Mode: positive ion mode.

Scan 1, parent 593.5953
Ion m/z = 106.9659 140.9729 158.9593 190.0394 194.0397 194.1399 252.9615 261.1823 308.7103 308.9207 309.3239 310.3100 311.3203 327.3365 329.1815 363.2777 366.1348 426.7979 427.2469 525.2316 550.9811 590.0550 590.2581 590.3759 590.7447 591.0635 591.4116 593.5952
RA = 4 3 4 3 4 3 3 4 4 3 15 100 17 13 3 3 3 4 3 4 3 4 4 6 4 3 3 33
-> Best ion formula, uncertain: C38H77N2O2+. Retention 649 s.
Assigned peaks: 310.3100 C20H40NO+; 327.3365 C20H43N2O+; 593.5952 C38H77N2O2+ precursor
Structure candidates for C38H76N2O2 [M+H]+, most likely first: 48% CCCCCCCCCCCCCCCCCC(=O)NCCNC(=O)CCCCCCCCCCCCCCCCC; 52% none of these

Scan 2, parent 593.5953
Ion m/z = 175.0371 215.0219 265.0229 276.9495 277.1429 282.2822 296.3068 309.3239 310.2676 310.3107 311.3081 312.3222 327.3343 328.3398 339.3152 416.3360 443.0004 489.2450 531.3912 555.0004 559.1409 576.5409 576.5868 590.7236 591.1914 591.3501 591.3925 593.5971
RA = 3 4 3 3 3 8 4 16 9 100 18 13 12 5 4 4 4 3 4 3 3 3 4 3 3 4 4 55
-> Ion C38H77N2O2+, likely [M+H]+ of C38H76N2O2; structure open. This scan alone may not settle the call. Retention 650 s.
Assigned peaks: 310.3107 C20H40NO+; 593.5971 C38H77N2O2+ precursor
Structure candidates for C38H76N2O2 [M+H]+, most likely first: 35% CCCCCCCCCCCCCCCCCC(=O)NCCNC(=O)CCCCCCCCCCCCCCCCC; 8% CC(C)CCCCCCCCCCCCCCC(=O)NCCNC(=O)CCCCCCCCCCCCCCC(C)C; 57% none of these

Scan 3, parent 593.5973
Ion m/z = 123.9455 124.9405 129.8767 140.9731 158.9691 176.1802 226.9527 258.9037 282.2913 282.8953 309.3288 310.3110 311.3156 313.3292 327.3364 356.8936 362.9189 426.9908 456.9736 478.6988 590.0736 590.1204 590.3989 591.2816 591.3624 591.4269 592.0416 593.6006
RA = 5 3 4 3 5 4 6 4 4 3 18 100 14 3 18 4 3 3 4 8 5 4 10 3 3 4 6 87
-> [M+H]+ of C38H76N2O2; a weak lead is CCCCCCCCCCCCCCCCCC(=O)NCCNC(=O)CCCCCCCCCCCCCCCCC or something close to it. This scan alone may not settle the call. Retention 652 s.
Assigned peaks: 310.3110 C20H40NO+; 327.3364 C20H43N2O+; 593.6006 C38H77N2O2+ precursor
Structure candidates for C38H76N2O2 [M+H]+, most likely first: 62% CCCCCCCCCCCCCCCCCC(=O)NCCNC(=O)CCCCCCCCCCCCCCCCC; 7% CC(C)CCCCCCCCCCCCCCC(=O)NCCNC(=O)CCCCCCCCCCCCCCC(C)C; 31% none of these

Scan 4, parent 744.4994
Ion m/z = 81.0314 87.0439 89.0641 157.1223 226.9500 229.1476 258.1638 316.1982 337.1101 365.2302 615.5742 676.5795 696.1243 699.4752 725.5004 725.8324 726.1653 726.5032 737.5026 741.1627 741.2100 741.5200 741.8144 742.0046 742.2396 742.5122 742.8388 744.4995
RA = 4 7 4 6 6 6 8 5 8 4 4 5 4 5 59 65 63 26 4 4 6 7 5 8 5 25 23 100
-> Small ions: 157.1223 C9H17O2+, 87.0439 C4H7O2+. Retention 653 s.

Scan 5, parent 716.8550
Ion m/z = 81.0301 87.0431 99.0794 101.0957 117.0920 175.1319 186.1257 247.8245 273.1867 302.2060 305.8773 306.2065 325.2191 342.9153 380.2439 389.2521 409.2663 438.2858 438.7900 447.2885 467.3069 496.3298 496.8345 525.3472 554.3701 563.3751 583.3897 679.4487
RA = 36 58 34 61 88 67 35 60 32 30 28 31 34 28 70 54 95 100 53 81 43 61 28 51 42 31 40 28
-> Small ions: 87.0431 C4H7O2+. Retention 655 s.

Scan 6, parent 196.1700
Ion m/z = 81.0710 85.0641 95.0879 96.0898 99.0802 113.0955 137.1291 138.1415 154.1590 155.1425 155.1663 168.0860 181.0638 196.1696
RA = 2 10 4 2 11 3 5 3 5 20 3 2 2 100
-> Best ion formula, uncertain: C12H22NO+. Retention 661 s.
Assigned peaks: 85.0641 C5H9O+; 99.0802 C6H11O+; 113.0955 C7H13O+; 154.1590 C10H20N+; 155.1425 C10H19O+; 196.1696 C12H22NO+ precursor

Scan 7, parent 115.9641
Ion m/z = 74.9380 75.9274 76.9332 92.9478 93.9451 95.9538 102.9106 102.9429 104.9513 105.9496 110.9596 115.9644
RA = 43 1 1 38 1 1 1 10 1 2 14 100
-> Likely inorganic or metal-containing ion. Retention 663 s.

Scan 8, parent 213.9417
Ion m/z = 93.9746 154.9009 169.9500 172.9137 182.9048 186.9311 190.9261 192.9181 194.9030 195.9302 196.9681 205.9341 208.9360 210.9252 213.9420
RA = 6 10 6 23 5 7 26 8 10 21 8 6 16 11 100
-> Likely inorganic or metal-containing ion. Retention 663 s.

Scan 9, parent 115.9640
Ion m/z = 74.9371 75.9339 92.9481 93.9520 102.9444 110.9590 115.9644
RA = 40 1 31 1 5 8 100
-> Likely inorganic or metal-containing ion. Retention 664 s.

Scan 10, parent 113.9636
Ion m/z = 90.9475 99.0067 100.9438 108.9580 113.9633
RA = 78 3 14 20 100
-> Reads as iron adduct ion (FeC2H4NO+). Retention 666 s.

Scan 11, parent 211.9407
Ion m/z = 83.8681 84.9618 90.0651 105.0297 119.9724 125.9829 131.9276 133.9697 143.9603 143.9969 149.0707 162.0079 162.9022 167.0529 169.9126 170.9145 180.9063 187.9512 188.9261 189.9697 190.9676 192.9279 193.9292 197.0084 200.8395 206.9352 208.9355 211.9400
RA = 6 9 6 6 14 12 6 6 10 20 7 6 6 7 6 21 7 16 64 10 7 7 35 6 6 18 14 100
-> Likely inorganic or metal-containing ion. Retention 666 s.

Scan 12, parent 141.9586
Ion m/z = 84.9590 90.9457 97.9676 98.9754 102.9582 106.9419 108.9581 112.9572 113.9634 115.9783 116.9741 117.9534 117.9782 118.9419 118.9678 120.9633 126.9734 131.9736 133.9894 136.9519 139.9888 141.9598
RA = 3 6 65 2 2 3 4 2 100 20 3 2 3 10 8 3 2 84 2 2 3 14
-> Likely inorganic or metal-containing ion. Retention 666 s.

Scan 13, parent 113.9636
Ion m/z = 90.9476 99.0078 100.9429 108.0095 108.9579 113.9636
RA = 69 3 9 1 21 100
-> Likely inorganic or metal-containing ion. Retention 667 s.

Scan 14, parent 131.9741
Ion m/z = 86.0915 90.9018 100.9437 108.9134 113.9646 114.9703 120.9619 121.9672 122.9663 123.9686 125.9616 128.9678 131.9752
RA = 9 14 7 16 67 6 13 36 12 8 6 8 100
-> Likely inorganic or metal-containing ion. Retention 667 s.

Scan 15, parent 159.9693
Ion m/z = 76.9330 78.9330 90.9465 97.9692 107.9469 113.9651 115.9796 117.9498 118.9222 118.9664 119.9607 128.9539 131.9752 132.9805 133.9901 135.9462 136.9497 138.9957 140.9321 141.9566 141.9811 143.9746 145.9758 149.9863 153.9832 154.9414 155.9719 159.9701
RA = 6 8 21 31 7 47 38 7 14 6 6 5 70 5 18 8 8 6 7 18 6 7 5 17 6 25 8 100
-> Likely inorganic or metal-containing ion. Retention 668 s.

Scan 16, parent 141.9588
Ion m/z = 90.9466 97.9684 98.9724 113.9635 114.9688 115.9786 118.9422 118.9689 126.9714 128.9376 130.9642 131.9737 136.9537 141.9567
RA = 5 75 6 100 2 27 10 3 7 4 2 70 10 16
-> Likely inorganic or metal-containing ion. Retention 668 s.

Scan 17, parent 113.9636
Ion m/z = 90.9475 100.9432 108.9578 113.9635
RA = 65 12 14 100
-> Reads as iron adduct ion (FeC2H4NO+). Retention 669 s.

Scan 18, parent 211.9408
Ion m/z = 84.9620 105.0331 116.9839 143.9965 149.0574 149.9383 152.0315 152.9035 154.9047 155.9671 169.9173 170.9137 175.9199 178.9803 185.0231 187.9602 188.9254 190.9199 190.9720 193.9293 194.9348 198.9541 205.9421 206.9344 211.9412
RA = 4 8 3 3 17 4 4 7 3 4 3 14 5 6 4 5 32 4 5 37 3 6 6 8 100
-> Likely inorganic or metal-containing ion. Retention 669 s.

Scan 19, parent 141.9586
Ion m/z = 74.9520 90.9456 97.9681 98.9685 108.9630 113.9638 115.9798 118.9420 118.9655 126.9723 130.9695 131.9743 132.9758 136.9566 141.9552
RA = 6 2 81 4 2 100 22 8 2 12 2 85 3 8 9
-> Likely inorganic or metal-containing ion. Retention 670 s.

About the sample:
Organism or sample type: Homo sapiens
Acquired on: maXis
Study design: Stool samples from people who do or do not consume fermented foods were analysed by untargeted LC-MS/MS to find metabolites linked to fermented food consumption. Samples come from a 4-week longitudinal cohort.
This injection: material: feces
Title: Danone fermentation study
Repository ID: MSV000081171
